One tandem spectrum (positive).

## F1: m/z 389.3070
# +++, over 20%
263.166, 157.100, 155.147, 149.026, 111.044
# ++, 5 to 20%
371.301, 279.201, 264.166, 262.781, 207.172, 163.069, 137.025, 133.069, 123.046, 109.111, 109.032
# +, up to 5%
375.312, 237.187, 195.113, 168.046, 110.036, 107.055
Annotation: Best ion formula, uncertain: C25H41O3+. May be an in-source fragment. Observed at 283 s. CE 20.
Assigned peaks: 263.166 = C16H23O3+; 157.100 = C12H13+; 137.025 = C7H5O3+; 123.046 = C7H7O2+; 111.044 = C6H7O2+

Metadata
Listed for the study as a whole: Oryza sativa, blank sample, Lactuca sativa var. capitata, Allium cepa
MS platform: Waters Xevo G2 Q-Tof
Sample metadata: organism: Houttuynia cordata; tissue: shoot system
Data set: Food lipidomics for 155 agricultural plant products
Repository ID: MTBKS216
